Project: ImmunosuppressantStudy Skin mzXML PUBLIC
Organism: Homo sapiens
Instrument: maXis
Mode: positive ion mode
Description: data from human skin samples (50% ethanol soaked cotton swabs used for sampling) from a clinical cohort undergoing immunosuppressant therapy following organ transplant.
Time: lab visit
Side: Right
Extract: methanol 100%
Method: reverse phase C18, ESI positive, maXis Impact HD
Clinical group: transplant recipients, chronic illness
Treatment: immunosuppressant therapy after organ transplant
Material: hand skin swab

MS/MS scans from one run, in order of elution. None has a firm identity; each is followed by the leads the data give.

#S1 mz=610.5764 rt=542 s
ion 255.232: 52 = C16H31O2+, ion 256.234: 5, ion 257.235: 5, ion 281.246: 5 = C18H33O2+, ion 283.264: 100 = C18H35O2+,
ion 284.266: 20, ion 285.269: 6, ion 309.279: 10 = C20H37O2+, ion 311.293: 25 = C20H39O2+, ion 312.302: 10,
ion 389.257: 5, ion 409.267: 5, ion 447.293: 7, ion 497.336: 4, ion 505.326: 4,
ion 608.558: 6, ion 610.575: 16 = C38H76NO4+ (precursor)
Which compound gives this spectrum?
Tentative composition C38H76NO4+. Estimated probability 0.82.
Possible structures for C38H76NO4 [M]+ (probability): bis(2-hexadecanoyloxyethyl)-dimethylazanium, CCCCCCCCCCCCCCCC(=O)OCC[N+](C)(C)CCOC(=O)CCCCCCCCCCCCCCC, p=31%; none of these, p=69%

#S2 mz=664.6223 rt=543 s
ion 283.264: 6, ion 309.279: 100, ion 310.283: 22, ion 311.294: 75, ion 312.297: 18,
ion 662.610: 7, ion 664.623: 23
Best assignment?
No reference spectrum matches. Ranked ion formulas (unconfirmed): C42H82NO4+ 0.76. Assuming C42H82NO4+: main product ions: 311.294 C20H39O2+, 309.279 C20H37O2+, 283.264 C18H35O2+.

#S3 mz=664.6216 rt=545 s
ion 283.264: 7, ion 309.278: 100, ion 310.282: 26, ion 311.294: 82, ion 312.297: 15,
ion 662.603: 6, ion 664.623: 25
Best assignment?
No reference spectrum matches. Ranked ion formulas (unconfirmed): C42H82NO4+ 0.63. Assuming C42H82NO4+: assigned ions: 311.294 C20H39O2+, 309.278 C20H37O2+, 283.264 C18H35O2+.

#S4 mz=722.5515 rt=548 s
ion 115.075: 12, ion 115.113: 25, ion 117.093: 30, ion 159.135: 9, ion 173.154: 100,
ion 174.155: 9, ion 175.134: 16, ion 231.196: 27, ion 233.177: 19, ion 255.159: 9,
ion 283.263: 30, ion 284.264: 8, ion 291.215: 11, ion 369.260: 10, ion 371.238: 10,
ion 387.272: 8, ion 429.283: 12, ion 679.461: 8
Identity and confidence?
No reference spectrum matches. No confident formula. Low-mass fragments fit 173.154 C10H21O2+.

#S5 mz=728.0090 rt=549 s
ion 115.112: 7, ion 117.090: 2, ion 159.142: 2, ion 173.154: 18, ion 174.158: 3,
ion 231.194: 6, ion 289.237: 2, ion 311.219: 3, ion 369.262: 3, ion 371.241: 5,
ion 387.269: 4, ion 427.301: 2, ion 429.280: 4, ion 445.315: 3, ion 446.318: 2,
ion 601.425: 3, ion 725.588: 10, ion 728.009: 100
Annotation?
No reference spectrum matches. No confident formula. Low-mass fragments fit 173.154 C10H21O2+, 115.112 C7H15O+.

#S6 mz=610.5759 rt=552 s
ion 195.100: 5, ion 255.232: 43 = C16H31O2+, ion 256.236: 13, ion 257.234: 7, ion 281.250: 9,
ion 283.264: 100 = C18H35O2+, ion 284.266: 24, ion 309.281: 18 = C20H37O2+, ion 310.287: 8, ion 311.295: 30 = C20H39O2+,
ion 312.295: 14, ion 608.557: 4, ion 610.577: 15 = C38H76NO4+ (precursor)
Which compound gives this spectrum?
Tentative composition C38H76NO4+. Estimated probability 0.82.
Possible structures for C38H76NO4 [M]+ (probability): bis(2-hexadecanoyloxyethyl)-dimethylazanium, CCCCCCCCCCCCCCCC(=O)OCC[N+](C)(C)CCOC(=O)CCCCCCCCCCCCCCC, p=31%; none of these, p=69%

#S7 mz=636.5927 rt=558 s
ion 281.249: 8 = C18H33O2+, ion 283.264: 100 = C18H35O2+, ion 284.266: 13, ion 309.279: 50 = C20H37O2+, ion 310.282: 9,
ion 311.294: 50 = C20H39O2+, ion 312.299: 13, ion 636.593: 19 = C40H78NO4+ (precursor)
Best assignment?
Likely formula C40H78NO4 ([M]+, ion C40H78NO4+). Class: Fatty Acyls. Estimated probability 0.85.
Possible structures for C40H78NO4 [M]+ (probability): CCCCCCCCC=CCCCCCCCC(=O)OCC[N+](C)(C)CCOC(=O)CCCCCCCCCCCCCCC (in silico), p=21%; none of these, p=79%

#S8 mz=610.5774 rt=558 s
ion 255.232: 35 = C16H31O2+, ion 269.248: 4 = C17H33O2+, ion 281.248: 14 = C18H33O2+, ion 283.264: 100 = C18H35O2+, ion 284.268: 14,
ion 309.279: 10 = C20H37O2+, ion 311.295: 28 = C20H39O2+, ion 610.579: 14 = C38H76NO4+ (precursor)
What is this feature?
Tentative composition C38H76NO4+. Estimated probability 0.82.
Possible structures for C38H76NO4 [M]+ (probability): bis(2-hexadecanoyloxyethyl)-dimethylazanium, CCCCCCCCCCCCCCCC(=O)OCC[N+](C)(C)CCOC(=O)CCCCCCCCCCCCCCC, p=31%; none of these, p=69%

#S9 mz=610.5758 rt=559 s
ion 253.208: 5, ion 253.231: 5, ion 255.232: 45 = C16H31O2+, ion 256.233: 8, ion 281.247: 12 = C18H33O2+,
ion 283.263: 100 = C18H35O2+, ion 284.267: 22, ion 309.277: 16 = C20H37O2+, ion 310.281: 6, ion 311.295: 25 = C20H39O2+,
ion 312.301: 14, ion 329.211: 5, ion 610.578: 16 = C38H76NO4+ (precursor)
Identity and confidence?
Tentative composition C38H76NO4+. Estimated probability 0.82.
Possible structures for C38H76NO4 [M]+ (probability): bis(2-hexadecanoyloxyethyl)-dimethylazanium, CCCCCCCCCCCCCCCC(=O)OCC[N+](C)(C)CCOC(=O)CCCCCCCCCCCCCCC, p=31%; none of these, p=69%

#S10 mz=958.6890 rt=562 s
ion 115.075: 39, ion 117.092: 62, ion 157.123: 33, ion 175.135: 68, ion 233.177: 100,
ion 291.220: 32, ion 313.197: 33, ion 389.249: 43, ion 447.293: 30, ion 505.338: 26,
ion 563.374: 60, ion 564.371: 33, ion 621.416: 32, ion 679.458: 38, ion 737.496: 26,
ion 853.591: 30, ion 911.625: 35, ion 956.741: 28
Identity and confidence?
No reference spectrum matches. No confident formula. Low-mass fragments fit 157.123 C9H17O2+, 117.092 C6H13O2+.

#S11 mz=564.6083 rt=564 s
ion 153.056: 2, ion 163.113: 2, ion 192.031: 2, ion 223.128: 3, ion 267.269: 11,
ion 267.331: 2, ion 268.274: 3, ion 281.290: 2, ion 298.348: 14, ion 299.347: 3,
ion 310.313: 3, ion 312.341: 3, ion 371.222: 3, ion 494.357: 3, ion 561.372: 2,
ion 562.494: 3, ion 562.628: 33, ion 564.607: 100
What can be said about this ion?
Tentative composition C38H78NO+. A better scan would help confirm this.

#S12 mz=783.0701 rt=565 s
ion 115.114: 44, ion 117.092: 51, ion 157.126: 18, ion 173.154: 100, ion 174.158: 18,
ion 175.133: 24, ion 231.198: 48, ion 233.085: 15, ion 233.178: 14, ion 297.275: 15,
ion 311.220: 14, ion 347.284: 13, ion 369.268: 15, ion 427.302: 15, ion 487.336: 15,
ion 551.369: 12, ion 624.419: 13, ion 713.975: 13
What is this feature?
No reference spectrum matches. No confident formula. Low-mass fragments fit 173.154 C10H21O2+, 117.092 C6H13O2+.

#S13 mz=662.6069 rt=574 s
ion 117.092: 5 = C6H13O2+, ion 309.278: 97 = C20H37O2+, ion 310.283: 20, ion 311.294: 100 = C20H39O2+, ion 312.299: 16,
ion 347.221: 7, ion 389.250: 4, ion 447.290: 5, ion 505.336: 6, ion 662.608: 9 = C42H80NO4+ (precursor)
Annotation?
[M]+ of C42H80NO4; a weak lead is dimethyl-bis[2-[(Z)-octadec-9-enoyl]oxyethyl]azanium, CCCCCCCCC=CCCCCCCCC(=O)OCC[N+](C)(C)CCOC(=O)CCCCCCCC=CCCCCCCCC or something close to it. Estimated probability 0.64.
Possible structures for C42H80NO4 [M]+ (probability): dimethyl-bis[2-[(Z)-octadec-9-enoyl]oxyethyl]azanium, CCCCCCCCC=CCCCCCCCC(=O)OCC[N+](C)(C)CCOC(=O)CCCCCCCC=CCCCCCCCC, p=64%; none of these, p=36%

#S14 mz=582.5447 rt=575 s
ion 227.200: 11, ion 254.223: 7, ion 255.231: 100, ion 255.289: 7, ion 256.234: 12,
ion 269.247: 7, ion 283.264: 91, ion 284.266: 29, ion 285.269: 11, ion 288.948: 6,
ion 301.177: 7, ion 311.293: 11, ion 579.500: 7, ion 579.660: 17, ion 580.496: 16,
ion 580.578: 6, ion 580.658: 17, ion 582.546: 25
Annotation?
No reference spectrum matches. Ranked ion formulas (unconfirmed): C36H72NO4+ 0.58. Assuming C36H72NO4+: assigned ions: 311.293 C20H39O2+, 283.264 C18H35O2+, 269.247 C17H33O2+, 255.231 C16H31O2+, 227.200 C14H27O2+.

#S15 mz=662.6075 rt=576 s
ion 175.133: 5 = C9H19O3+, ion 233.174: 5 = C12H25O4+, ion 307.263: 8 = C20H35O2+, ion 309.278: 100 = C20H37O2+, ion 310.283: 22,
ion 311.294: 84 = C20H39O2+, ion 312.296: 14, ion 347.219: 5, ion 389.252: 5, ion 505.335: 6,
ion 621.417: 4, ion 662.608: 4 = C42H80NO4+ (precursor)
Best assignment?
[M]+ of C42H80NO4; a weak lead is dimethyl-bis[2-[(Z)-octadec-9-enoyl]oxyethyl]azanium, CCCCCCCCC=CCCCCCCCC(=O)OCC[N+](C)(C)CCOC(=O)CCCCCCCC=CCCCCCCCC or something close to it. Estimated probability 0.65.
Possible structures for C42H80NO4 [M]+ (probability): dimethyl-bis[2-[(Z)-octadec-9-enoyl]oxyethyl]azanium, CCCCCCCCC=CCCCCCCCC(=O)OCC[N+](C)(C)CCOC(=O)CCCCCCCC=CCCCCCCCC, p=65%; none of these, p=35%
